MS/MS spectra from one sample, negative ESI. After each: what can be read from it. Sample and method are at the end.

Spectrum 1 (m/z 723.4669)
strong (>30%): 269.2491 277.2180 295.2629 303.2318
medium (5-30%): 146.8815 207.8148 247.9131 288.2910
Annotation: Candidate ion formulas, none certain: C34H68N4O10P- (72% of fragment height). Assuming C34H68N4O10P-: assigned ions: 288.2910 C17H38NO2-, 277.2180 C18H29O2-, 269.2491 C17H33O2-. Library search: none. The spectrum may be mixed. Retention 10.3 min. Energy setting: 30.

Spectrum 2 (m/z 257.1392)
strong (>30%): 153.0929 [C9H13O2-] 257.1398 [C13H21O5- (precursor)]
medium (5-30%): 87.0089 [C3H3O3-] 96.0291 178.9363
Annotation: The ion is C13H21O5-. A better scan would help confirm this. Estimated probability 0.94. The spectrum may be mixed. Retention 10.3 min. Energy setting: 30.

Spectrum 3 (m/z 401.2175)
strong (>30%): 59.0138 [C2H3O2-]
medium (5-30%): 157.0533 310.1345 344.7436 385.3322
Annotation: Tentative composition C20H33O8-. Estimated probability 0.89. The spectrum may be mixed. Retention 10.3 min. Energy setting: 30.

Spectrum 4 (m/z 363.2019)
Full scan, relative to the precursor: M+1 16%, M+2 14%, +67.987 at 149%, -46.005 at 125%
strong (>30%): 57.0346 [C3H5O-] 59.0138 [C2H3O2-] 97.0666 [C6H9O-] 99.0445 [C5H7O2-] 113.0605 [C6H9O2-]
medium (5-30%): 59.0101
Annotation: Tentative composition C17H31O8-. Estimated probability 0.81. Retention 10.3 min. Energy setting: 30.

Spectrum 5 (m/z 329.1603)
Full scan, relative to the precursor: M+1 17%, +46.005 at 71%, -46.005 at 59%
strong (>30%): 59.0138 [C2H3O2-] 329.1610 [C16H25O7- (precursor)]
medium (5-30%): 60.0396 87.0091 [C3H3O3-] 121.8486 121.8611 143.0720 [C7H11O3-] 322.1251
Annotation: The ion is C16H25O7-. A better scan would help confirm this. Estimated probability 0.92. Retention 10.3 min. Energy setting: 30.

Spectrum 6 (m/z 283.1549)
strong (>30%): 52.9667 66.8878 83.0500 [C5H7O-] 99.0446 [C5H7O2-] 239.1647 [C14H23O3-] 239.2010 283.1567 [C15H23O5- (precursor)]
Annotation: The ion is C15H23O5-. A better scan would help confirm this. Estimated probability 0.94. The spectrum may be mixed. Retention 10.3 min. Energy setting: 30.

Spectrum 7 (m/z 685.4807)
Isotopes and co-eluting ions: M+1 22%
strong (>30%): 267.2328 [C17H31O2-]
medium (5-30%): 685.4828 [C38H70O8P- (precursor)]
weak (<5%): 72.8801 267.1955 267.2705 268.2390 314.0290 435.2482 582.7230
Annotation: The ion is C38H70O8P-. A better scan would help confirm this. Estimated probability 0.93. Retention 10.4 min. Energy setting: 30.
Possible structures for C38H71O8P [M-H]- (probability): 0.12 CCCCCCC=CCCCCCCCC(=O)OCC(COP(=O)(O)OCC)OC(=O)CCCCCCCC=CCCCCCCC; 0.09 CCCCCCCC=CCCCCCCCC(=O)OCC(COP(=O)(O)OC)OC(=O)CCCCCCCC=CCCCCCCC; 0.79 other

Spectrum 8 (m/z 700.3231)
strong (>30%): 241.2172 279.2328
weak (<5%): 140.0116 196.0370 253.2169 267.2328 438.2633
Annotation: Candidate ion formulas, none certain: C39H46N3O9- (88% of fragment height). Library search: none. The spectrum may be mixed. Retention 10.4 min. Energy setting: 30.

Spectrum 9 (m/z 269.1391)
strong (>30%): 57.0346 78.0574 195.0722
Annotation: Tentative composition C14H21O5-. The spectrum may be mixed. Retention 10.4 min. Energy setting: 30.

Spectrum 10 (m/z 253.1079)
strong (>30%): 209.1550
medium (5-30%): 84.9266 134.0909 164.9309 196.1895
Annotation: The ion is C13H17O5-. Another ion of the same compound would help confirm this. The spectrum may be mixed. Retention 10.4 min. Energy setting: 30.

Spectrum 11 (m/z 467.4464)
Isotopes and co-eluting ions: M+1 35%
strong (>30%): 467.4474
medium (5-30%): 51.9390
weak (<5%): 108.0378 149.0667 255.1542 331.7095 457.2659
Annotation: Tentative composition C30H59O3-. A better scan would help confirm this. Retention 10.5 min. Energy setting: 30.

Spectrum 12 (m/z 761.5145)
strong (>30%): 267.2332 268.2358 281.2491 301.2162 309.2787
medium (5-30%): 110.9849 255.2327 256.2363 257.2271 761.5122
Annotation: Tentative composition C40H75NO10P-. The selected precursor is its M+1 isotope peak. Retention 10.5 min. Energy setting: 30.

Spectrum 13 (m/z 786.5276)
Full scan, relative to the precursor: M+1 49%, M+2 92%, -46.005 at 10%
strong (>30%): 267.2330 [C17H31O2-] 281.2485 [C18H33O2-]
medium (5-30%): 786.5267 [C42H77NO10P- (precursor)]
weak (<5%): 198.0183 226.2571 267.1960 267.2707 279.2349 282.2520 603.9114
Annotation: Tentative composition C42H77NO10P-. Estimated probability 0.62. Retention 10.5 min. Energy setting: 30.

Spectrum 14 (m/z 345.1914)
strong (>30%): 59.0137 [C2H3O2-] 113.0606 [C6H9O2-]
medium (5-30%): 75.3266 82.7844 86.3367 86.5033 335.5201
Annotation: The ion is C17H29O7-. Estimated probability 0.98. The spectrum may be mixed. Retention 10.6 min. Energy setting: 30.

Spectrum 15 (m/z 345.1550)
strong (>30%): 59.0139 [C2H3O2-] 345.1524 [C16H25O8- (precursor)]
medium (5-30%): 87.0088 [C3H3O3-] 97.0658 [C6H9O-] 269.2513 327.0533
Annotation: Tentative composition C16H25O8-. Estimated probability 0.81. The spectrum may be mixed. Retention 10.6 min. Energy setting: 30.

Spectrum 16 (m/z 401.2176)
strong (>30%): 59.0137 [C2H3O2-]
medium (5-30%): 86.0783 120.2551 303.4952 309.2085
Annotation: The ion is C20H33O8-. Estimated probability 1.00. The spectrum may be mixed. Retention 10.6 min. Energy setting: 30.

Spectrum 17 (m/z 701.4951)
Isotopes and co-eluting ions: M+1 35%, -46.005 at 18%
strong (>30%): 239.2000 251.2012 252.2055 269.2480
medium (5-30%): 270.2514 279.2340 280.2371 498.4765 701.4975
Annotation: The ion is C38H71NO8P-. The selected precursor is its M+1 isotope peak. Retention 10.6 min. Energy setting: 30.

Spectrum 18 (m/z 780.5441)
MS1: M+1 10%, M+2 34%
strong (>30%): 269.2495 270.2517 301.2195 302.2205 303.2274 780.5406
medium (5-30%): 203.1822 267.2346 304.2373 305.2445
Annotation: The ion is C44H77NO8P-. The selected precursor is its M+2 isotope peak. Retention 10.6 min. Energy setting: 30.

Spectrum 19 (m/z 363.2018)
strong (>30%): 59.0138 [C2H3O2-] 99.0452 [C5H7O2-] 113.0606 [C6H9O2-] 301.2878
medium (5-30%): 223.2519
Annotation: Tentative composition C17H31O8-. Estimated probability 0.90. The spectrum may be mixed. Retention 10.7 min. Energy setting: 30.

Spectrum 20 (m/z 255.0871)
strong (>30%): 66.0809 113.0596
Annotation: Tentative composition C12H15O6-. A better scan would help confirm this. The spectrum may be mixed. Retention 10.7 min. Energy setting: 30.

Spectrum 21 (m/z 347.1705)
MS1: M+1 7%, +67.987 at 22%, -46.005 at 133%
strong (>30%): 59.0138 [C2H3O2-]
medium (5-30%): 125.1407 173.9948 255.1432 283.2613
Annotation: Tentative composition C16H27O8-. Estimated probability 0.85. Retention 10.7 min. Energy setting: 30.

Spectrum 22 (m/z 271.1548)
strong (>30%): 59.0139 [C2H3O2-] 87.0092 [C3H3O3-] 213.1495 [C12H21O3-] 227.1285 [C12H19O4-] 271.1545 [C14H23O5- (precursor)]
Annotation: C14H23O5-; most likely C14H24O5 as [M-H]-. No structure assigned. Estimated probability 0.74. The spectrum may be mixed. Retention 10.7 min. Energy setting: 30.

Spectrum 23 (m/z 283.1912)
strong (>30%): 83.0503 [C5H7O-] 239.2010 [C15H27O2-] 283.1917 [C16H27O4- (precursor)]
Annotation: C16H27O4-; most likely C16H28O4 as [M-H]-. No structure assigned. A better scan would help confirm this. Estimated probability 0.84. The spectrum may be mixed. Retention 10.7 min. Energy setting: 30.
Possible structures for C16H28O4 [M-H]- (probability): 0.26 10-Hexyl-11,12-dioxatricyclo[7.2.1.01,6]dodecane-2,3-diol, CCCCCCC1OC23OC1CCC2CCC(O)C3O; 0.74 other

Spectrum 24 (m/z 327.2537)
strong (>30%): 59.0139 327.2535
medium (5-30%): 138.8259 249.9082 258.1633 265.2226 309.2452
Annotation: Tentative composition C19H35O4-. The spectrum may be mixed. Retention 10.7 min. Energy setting: 30.

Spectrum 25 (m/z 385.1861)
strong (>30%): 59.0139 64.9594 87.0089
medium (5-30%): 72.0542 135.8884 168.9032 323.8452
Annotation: The ion is C19H29O8-. A better scan would help confirm this. The spectrum may be mixed. Retention 10.8 min. Energy setting: 30.

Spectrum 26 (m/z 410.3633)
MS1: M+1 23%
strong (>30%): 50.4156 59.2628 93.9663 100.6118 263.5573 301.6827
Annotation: Tentative composition C25H48NO3-. A better scan would help confirm this. Much of the strong signal is not assigned to this ion. Retention 10.8 min. Energy setting: 30.

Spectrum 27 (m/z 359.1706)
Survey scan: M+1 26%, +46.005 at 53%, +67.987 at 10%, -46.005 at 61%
strong (>30%): 59.0138 [C2H3O2-]
medium (5-30%): 69.0018 97.0661 [C6H9O-] 129.0549 [C6H9O3-] 234.8195 268.7946 283.3013
Annotation: Tentative composition C17H27O8-. Estimated probability 0.80. Retention 10.8 min. Energy setting: 30.

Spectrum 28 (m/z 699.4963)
strong (>30%): 253.2169 [C16H29O2-] 267.2328 [C17H31O2-] 279.2330 [C18H31O2-] 281.2486 [C18H33O2-]
medium (5-30%): 140.0114 239.2021 [C15H27O2-] 241.2170 [C15H29O2-] 253.2493 265.2165 [C17H29O2-] 269.2479 [C17H33O2-]
Annotation: C39H72O8P-; most likely C39H73O8P as [M-H]-. No structure assigned. Likely class: Glycerophospholipids. Estimated probability 0.93. Retention 10.8 min. Energy setting: 30.
Possible structures for C39H73O8P [M-H]- (probability): 0.21 CCCCCCCC=CCCCCCCCC(=O)OC(COC(=O)CCCCCCCC=CCCCCCCCC)COP(=O)(O)OC; 0.20 CCCCCCCC=CCCCCCCCC(=O)OCC(COP(=O)(O)OC)OC(=O)CCCCCCCC=CCCCCCCCC; 0.59 other

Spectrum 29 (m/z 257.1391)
strong (>30%): 59.0139 [C2H3O2-] 153.0918 [C9H13O2-] 230.1155 257.1406 [C13H21O5- (precursor)]
medium (5-30%): 57.0345 [C3H5O-] 87.0090 [C3H3O3-] 156.9420 172.2067 239.0920
Annotation: Tentative composition C13H21O5-. Estimated probability 0.65. The spectrum may be mixed. Retention 10.8 min. Energy setting: 30.

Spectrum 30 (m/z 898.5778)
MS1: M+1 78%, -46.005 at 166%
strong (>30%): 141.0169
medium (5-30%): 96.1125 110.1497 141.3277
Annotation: Tentative composition C48H85NO12P-. Another ion of the same compound would help confirm this. Much of the strong signal is not assigned to this ion. Retention 10.8 min. Energy setting: 30.

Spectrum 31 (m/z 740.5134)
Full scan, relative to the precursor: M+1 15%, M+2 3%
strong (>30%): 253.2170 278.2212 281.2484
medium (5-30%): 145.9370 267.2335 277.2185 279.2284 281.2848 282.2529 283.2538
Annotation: Likely the lipid PE 36:4 (C41H74NO8P, [M-H]-). The selected precursor is its M+2 isotope peak. Estimated probability 0.75. Retention 10.8 min. Energy setting: 30.

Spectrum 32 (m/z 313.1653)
strong (>30%): 59.0138 [C2H3O2-] 313.1665 [C16H25O6- (precursor)]
medium (5-30%): 91.0223 105.9979 277.2261
Annotation: Tentative composition C16H25O6-. Estimated probability 0.64. The spectrum may be mixed. Retention 10.8 min. Energy setting: 30.

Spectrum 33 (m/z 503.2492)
strong (>30%): 59.0138 [C2H3O2-]
medium (5-30%): 56.1006 88.8508 93.2203 175.6824 240.9989 [C9H5O8-]
Annotation: Tentative composition C24H39O11-. Another ion of the same compound would help confirm this. Estimated probability 0.83. The spectrum may be mixed. Retention 10.9 min. Energy setting: 30.

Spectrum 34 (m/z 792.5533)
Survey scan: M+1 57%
strong (>30%): 281.2486 [C18H33O2-] 303.2329 [C20H31O2-]
medium (5-30%): 506.3244 [C25H49NO7P-] 792.5529 [C45H79NO8P- (precursor)]
weak (<5%): 168.0440 224.0700 282.2539 304.2370
Annotation: C45H79NO8P-; most likely C45H80NO8P as [M-H]-. No structure assigned. Likely class: Glycerophospholipids. Estimated probability 1.00. Retention 10.9 min. Energy setting: 30.
Possible structures for C45H80NO8P [M-H]- (probability): 0.24 PE-NMe2(18:1(9Z)/20:4(5Z,8Z,11Z,14Z)), CCCCCC=CCC=CCC=CCC=CCCCC(=O)OC(COC(=O)CCCCCCCC=CCCCCCCCC)COP(=O)(O)OCCN(C)C; 0.14 PE-NMe2(20:4(5Z,8Z,11Z,14Z)/18:1(9Z)), CCCCCC=CCC=CCC=CCC=CCCCC(=O)OCC(COP(=O)(O)OCCN(C)C)OC(=O)CCCCCCCC=CCCCCCCCC; 0.62 other

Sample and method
Species: Caenorhabditis elegans
MS platform: Thermo Orbitrap ID-X Tribrid
Preparation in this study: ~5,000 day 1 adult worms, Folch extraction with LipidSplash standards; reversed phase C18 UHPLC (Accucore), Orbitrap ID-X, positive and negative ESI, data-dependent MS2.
Genotype: wild type
Method: negative mode lipidomics, C18
Time: day 1 adult
Material: whole worms (day 1 adults)
Medium: NGM plates with OP50, 51 mM NaCl
Title: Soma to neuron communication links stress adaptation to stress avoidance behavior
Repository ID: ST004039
